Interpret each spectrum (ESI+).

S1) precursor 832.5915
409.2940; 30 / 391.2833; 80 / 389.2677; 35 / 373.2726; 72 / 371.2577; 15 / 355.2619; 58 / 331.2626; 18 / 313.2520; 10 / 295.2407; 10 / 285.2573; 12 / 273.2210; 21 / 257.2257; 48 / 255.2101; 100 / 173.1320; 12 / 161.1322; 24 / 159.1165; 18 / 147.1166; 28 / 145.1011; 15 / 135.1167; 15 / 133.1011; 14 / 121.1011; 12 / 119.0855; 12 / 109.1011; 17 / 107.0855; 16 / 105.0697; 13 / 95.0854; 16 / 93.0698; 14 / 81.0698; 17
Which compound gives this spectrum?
Likely formula C48H78O10 ([M+NH4]+, ion C48H82NO10+). A better scan would help confirm this. Elutes at 6.3 min.

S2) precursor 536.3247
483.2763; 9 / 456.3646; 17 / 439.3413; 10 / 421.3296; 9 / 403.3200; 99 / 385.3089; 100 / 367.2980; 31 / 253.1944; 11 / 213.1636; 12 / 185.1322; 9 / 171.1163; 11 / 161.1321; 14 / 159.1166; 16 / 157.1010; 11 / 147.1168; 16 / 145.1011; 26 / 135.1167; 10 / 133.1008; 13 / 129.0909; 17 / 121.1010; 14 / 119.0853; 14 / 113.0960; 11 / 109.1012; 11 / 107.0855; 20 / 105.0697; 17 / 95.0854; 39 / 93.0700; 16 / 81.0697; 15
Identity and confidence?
Fragments: 159.1166 C12H15+, 145.1011 C11H13+, 129.0909 C7H13O2+, 107.0855 C8H11+, 105.0697 C8H9+, 95.0854 C7H11+. Likely formula C26H46O8S ([M+NH4]+, ion C26H50NO8S+). Class: Steroids and steroid derivatives. Elutes at 6.3 min.
Possible structures for C26H46O8S [M+NH4]+ (probability): CC(CCC(CCO)OS(=O)(=O)O)C1CCC2C3C(O)CC4CC(O)CCC4(C)C3CC(O)C12C (18%); CC(CCC(O)CCOS(=O)(=O)O)C1CCC2C3C(O)CC4CC(O)CCC4(C)C3CC(O)C12C (in silico) (7%); none of these (75%)

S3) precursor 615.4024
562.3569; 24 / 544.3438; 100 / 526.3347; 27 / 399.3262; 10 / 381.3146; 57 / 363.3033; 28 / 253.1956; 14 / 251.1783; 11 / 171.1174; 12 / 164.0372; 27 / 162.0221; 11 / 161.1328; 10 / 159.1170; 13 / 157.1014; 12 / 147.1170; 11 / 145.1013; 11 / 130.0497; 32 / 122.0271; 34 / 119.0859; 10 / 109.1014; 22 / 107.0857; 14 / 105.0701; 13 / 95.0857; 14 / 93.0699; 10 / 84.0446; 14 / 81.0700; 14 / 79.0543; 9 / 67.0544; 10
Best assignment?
Tentative formulas, best first: C32H59N2O7S+, score 0.70. Assuming C32H59N2O7S+: assigned ions: 544.3438 C32H50NO4S+, 122.0271 C3H8NO2S+. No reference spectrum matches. Elutes at 6.3 min.

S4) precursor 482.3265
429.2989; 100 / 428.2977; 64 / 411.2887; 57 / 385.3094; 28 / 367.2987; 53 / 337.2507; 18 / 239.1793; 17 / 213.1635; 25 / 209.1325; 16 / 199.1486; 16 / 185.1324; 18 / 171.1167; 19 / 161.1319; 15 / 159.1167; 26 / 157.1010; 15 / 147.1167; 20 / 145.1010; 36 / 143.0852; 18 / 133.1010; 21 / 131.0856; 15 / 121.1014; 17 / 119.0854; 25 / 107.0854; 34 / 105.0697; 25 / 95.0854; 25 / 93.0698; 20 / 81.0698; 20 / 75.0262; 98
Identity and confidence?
Fragment formulas: 428.2977 C27H42NOS+, 75.0262 C3H7S+. Likely formula C27H47NO4S ([M+H]+, ion C27H48NO4S+). Class: Steroids and steroid derivatives. Elutes at 6.4 min.
Possible structures for C27H47NO4S [M+H]+ (probability): CSCCNC(=O)CCC(C)C1CCC2C3C(O)CC4CC(O)CCC4(C)C3CC(O)C12C (45%); CSCCNC(=O)CCC(C)C1CCC2C3C(O)C(O)C4CC(O)CCC4(C)C3CCC12C (14%); CSCCNC(=O)CCC(C)C1C(O)CC2C3C(O)CC4CC(O)CCC4(C)C3CCC21C (in silico) (3%); none of these (38%)

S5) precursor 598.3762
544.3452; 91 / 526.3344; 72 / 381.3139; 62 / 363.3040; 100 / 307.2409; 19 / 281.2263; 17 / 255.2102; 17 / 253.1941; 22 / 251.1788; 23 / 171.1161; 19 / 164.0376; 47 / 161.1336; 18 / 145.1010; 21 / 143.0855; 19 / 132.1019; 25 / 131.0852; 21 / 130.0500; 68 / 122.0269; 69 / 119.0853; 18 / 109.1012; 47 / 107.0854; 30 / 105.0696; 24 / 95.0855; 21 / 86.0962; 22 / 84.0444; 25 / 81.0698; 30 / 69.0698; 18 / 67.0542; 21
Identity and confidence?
Mass differences fit 3 H2O to 544.3452. Assigned ions: 544.3452 C32H50NO4S+, 526.3344 C32H48NO3S+, 122.0269 C3H8NO2S+. Best ion formula, uncertain: C32H56NO7S+. Elutes at 6.4 min.

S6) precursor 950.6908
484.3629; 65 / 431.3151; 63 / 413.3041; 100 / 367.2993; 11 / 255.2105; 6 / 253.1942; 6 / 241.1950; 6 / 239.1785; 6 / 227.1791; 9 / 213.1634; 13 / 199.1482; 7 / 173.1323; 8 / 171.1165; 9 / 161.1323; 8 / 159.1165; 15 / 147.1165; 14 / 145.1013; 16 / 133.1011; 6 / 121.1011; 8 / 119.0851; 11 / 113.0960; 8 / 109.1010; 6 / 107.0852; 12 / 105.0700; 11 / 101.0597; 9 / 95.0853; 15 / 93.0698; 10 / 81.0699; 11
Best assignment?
Likely CC(CCCC(CO)C(=O)O)C1CCC2C3C(O)CC4CC(O)CCC4(C)C3CC(O)C12C or a close isomer (C27H46O6, [2M+NH4]+). Class: Steroids and steroid derivatives. Another ion of the same compound would help confirm this. Elutes at 6.4 min.

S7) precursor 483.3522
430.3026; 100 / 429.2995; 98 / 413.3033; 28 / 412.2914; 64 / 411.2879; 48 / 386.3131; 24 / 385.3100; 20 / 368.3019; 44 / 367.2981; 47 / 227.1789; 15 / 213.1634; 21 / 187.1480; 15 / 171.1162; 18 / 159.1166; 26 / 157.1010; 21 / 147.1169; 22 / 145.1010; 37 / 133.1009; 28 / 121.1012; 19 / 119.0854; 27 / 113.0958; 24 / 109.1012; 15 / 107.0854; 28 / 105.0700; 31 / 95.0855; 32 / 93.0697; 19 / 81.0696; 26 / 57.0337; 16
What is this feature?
Likely formula C27H44O6 ([M+NH4]+, ion C27H48NO6+). Class: Steroids and steroid derivatives. What was isolated is the M+1 isotope of that ion. Elutes at 6.4 min.

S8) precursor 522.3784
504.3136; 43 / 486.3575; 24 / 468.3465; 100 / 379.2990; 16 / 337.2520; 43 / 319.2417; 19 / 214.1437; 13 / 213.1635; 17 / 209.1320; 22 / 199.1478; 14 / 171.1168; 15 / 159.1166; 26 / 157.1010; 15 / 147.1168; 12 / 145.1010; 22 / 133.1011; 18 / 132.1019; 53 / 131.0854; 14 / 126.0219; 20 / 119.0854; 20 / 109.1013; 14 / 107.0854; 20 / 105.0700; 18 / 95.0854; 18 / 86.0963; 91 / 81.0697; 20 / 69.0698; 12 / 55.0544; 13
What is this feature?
Mass differences fit 2 H2O to 486.3575, 3 H2O to 468.3465. Fragments: 468.3465 C30H46NO3+, 132.1019 C6H14NO2+, 86.0963 C5H12N+. Likely Leucocholic acid, CC(C)CC(NC(=O)CCC(C)C1CCC2C3C(O)CC4CC(O)CCC4(C)C3CC(O)C12C)C(=O)O or a close isomer (C30H51NO6, [M+H]+). Class: Steroids and steroid derivatives. Elutes at 6.4 min.

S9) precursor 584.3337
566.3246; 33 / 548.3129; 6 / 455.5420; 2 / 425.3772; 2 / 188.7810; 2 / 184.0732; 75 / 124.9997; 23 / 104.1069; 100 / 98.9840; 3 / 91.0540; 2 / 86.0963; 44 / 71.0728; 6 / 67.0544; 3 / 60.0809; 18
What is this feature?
Mass differences fit H2O to 566.3246. Fragment formulas: 566.3246 C30H49NO7P+, 184.0732 C5H15NO4P+, 124.9997 C2H6O4P+, 104.1069 C5H14NO+, 86.0963 C5H12N+, 60.0809 C3H10N+. Tentatively the lipid LPC 22:6;O (C30H50NO8P, [M+H]+). Elutes at 6.4 min.

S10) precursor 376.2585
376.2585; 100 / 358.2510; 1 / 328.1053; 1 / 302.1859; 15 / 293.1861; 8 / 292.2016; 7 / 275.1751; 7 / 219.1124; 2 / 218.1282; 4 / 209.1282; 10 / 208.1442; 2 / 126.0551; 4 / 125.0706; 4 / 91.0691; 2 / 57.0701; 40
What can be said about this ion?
Assigned ions: 302.1859 C17H24N3O2+, 209.1282 C11H17N2O2+, 57.0701 C4H9+. [M+H]+ of C21H33N3O3, probably CC(C)(C)C(=O)Nc1cc(NC(=O)C(C)(C)C)cc(NC(=O)C(C)(C)C)c1. Class: Benzene and substituted derivatives. Elutes at 6.5 min.
Possible structures for C21H33N3O3 [M+H]+ (probability): CC(C)(C)C(=O)Nc1cc(NC(=O)C(C)(C)C)cc(NC(=O)C(C)(C)C)c1 (75%); none of these (25%)

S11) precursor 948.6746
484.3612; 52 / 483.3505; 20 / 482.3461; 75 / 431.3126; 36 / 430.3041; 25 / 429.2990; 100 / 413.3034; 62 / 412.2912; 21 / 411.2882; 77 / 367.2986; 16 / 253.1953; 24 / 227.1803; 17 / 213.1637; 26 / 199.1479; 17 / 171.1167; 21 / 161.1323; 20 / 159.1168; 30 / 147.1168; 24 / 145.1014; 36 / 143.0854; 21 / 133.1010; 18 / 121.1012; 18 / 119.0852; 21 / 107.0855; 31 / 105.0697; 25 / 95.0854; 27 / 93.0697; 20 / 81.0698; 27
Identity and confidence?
Fragments with one fitting formula: 171.1167 C13H15+, 159.1168 C12H15+, 147.1168 C11H15+, 145.1014 C11H13+, 107.0855 C8H11+, 105.0697 C8H9+, 95.0854 C7H11+, 81.0698 C6H9+. No confident formula. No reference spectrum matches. Elutes at 6.5 min.

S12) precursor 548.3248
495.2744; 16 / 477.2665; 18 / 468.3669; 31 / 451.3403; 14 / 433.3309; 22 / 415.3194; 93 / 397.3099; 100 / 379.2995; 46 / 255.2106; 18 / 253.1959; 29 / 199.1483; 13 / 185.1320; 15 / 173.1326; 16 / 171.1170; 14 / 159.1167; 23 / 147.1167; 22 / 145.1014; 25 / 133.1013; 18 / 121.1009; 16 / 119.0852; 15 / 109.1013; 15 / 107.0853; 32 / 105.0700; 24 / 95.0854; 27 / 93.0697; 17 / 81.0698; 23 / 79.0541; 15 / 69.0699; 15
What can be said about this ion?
Mass differences fit SO3 to 468.3669. Fragment formulas: 468.3669 C27H50NO5+, 253.1959 C19H25+, 145.1014 C11H13+, 107.0853 C8H11+, 105.0700 C8H9+, 95.0854 C7H11+. Best ion formula, uncertain: C27H50NO8S+. Class: Steroids and steroid derivatives. Elutes at 6.5 min.

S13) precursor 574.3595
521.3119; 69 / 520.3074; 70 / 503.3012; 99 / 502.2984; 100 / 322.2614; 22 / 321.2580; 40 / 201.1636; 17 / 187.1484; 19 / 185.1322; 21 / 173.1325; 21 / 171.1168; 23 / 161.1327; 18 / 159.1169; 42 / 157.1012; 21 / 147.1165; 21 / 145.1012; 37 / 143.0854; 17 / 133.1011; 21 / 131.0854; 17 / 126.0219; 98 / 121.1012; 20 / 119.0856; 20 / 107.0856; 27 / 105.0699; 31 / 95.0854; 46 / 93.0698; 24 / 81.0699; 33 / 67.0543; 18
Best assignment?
Likely formula C29H49NO7S ([M+NH4]+, ion C29H53N2O7S+). Class: Steroids and steroid derivatives. What was isolated is the M+1 isotope of that ion. Elutes at 6.5 min.

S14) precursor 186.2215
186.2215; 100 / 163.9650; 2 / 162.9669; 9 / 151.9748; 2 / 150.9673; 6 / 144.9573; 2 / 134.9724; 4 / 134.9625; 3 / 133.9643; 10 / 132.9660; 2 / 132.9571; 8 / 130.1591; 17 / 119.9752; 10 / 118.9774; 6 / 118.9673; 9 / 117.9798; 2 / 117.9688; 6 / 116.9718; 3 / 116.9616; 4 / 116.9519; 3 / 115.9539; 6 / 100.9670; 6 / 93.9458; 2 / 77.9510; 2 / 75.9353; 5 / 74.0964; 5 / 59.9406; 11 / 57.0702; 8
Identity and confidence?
Mass differences fit C4H8 to 130.1591. Peaks explained: 130.1591 C8H20N+, 74.0964 C4H12N+, 57.0702 C4H9+. Composition C12H28N+; not identified further. Elutes at 6.6 min.

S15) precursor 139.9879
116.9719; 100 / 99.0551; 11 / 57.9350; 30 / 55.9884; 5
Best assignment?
Reads as inorganic or metal-containing ion. Elutes at 6.6 min.

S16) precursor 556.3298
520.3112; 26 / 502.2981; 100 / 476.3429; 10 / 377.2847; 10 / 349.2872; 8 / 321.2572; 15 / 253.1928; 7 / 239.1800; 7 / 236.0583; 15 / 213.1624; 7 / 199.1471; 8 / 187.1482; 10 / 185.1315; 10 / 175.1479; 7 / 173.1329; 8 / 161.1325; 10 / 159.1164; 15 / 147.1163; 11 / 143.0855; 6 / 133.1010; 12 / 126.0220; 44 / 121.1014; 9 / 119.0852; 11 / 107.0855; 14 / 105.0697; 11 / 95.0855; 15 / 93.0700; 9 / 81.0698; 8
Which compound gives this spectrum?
Mass differences fit 3 H2O to 502.2981. Fragments: 502.2981 C29H44NO4S+, 236.0583 C8H14NO5S+, 159.1164 C12H15+, 126.0220 C2H8NO3S+. Likely formula C29H49NO7S ([M+H]+, ion C29H50NO7S+). Class: Steroids and steroid derivatives. Elutes at 6.6 min.

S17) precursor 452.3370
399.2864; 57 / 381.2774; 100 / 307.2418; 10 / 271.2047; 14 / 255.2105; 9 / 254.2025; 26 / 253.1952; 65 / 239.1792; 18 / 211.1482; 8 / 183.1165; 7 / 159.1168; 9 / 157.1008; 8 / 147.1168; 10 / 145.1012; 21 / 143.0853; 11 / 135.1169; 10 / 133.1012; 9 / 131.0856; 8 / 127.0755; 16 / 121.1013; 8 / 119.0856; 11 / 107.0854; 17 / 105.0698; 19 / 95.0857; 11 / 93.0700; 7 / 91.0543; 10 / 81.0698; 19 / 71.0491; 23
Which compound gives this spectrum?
Fragment formulas: 381.2774 C26H37O2+, 239.1792 C18H23+, 145.1012 C11H13+, 105.0698 C8H9+, 81.0698 C6H9+, 71.0491 C4H7O+. Likely formula C26H42O5 ([M+NH4]+, ion C26H46NO5+). Class: Steroids and steroid derivatives. Elutes at 6.6 min.
Possible structures for C26H42O5 [M+NH4]+ (probability): CC(CC=CCC(=O)O)C1CCC2C3C(O)CC4CC(O)CCC4(C)C3CC(O)C12C (16%); CC(C=CC(C)C1CCC2C3C(O)CC4CC(O)CCC4(C)C3CC(O)C12C)C(=O)O (in silico) (14%); C=COC(=O)CCC(C)C1CCC2C3C(O)CC4CC(O)CCC4(C)C3CC(O)C12C (4%); none of these (66%)

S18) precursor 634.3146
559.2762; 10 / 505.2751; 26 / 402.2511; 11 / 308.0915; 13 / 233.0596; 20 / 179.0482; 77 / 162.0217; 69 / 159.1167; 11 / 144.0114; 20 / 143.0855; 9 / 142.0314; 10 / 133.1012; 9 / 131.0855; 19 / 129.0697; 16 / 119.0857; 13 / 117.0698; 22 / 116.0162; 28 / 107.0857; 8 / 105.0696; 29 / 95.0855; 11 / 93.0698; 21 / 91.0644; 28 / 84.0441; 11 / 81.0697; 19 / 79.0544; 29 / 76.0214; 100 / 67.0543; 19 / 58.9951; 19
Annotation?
Fragment formulas: 162.0217 C5H8NO3S+, 79.0544 C6H7+, 76.0214 C2H6NS+. [M+H]+ of C32H47N3O8S; a weak lead is CCCCCCCCCC=CC=CC=C(C=CC=CC=CC(=O)O)NC(CCC(=O)NC(CS)C(=O)NCC(=O)O)C(=O)O or something close to it. Class: Carboxylic acids and derivatives. Elutes at 6.6 min.
Possible structures for C32H47N3O8S [M+H]+ (probability): CCCCCCC(CCC=CC=CC=CC=CC=CC=CC(=O)O)NC(CCC(=O)NC(CS)C(=O)NCC(=O)O)C(=O)O (7%); CCCCCCCCCC=CC=CC=C(C=CC=CC=CC(=O)O)NC(CCC(=O)NC(CS)C(=O)NCC(=O)O)C(=O)O (6%); CCCCCCC(CCC=CC=CC=CC=CC=CC=CC(=O)O)N(CC(=O)O)C(=O)C(CS)NC(=O)CCC(N)C(=O)O (5%); CCCCCCCCCC=CC=CC=C(C=CC=CC=CC(=O)O)N(CC(=O)O)C(=O)C(CS)NC(=O)CCC(N)C(=O)O (3%); none of these (79%)

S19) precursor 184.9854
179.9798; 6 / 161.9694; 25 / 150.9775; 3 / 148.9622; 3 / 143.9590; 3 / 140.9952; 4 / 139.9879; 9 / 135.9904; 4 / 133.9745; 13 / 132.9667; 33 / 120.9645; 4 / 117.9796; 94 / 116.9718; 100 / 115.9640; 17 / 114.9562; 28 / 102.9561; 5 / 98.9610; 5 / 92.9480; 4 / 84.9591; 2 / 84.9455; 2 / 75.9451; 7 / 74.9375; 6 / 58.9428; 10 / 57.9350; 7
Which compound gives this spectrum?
Reads as inorganic or metal-containing ion. Elutes at 6.6 min.

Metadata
Organism: Mus musculus
Acquired on: Q Exactive
Extract: 70% methanol
Genotype: Baat knockout
Material: gallbladder
Dataset: BAAT knockout mouse metabolome
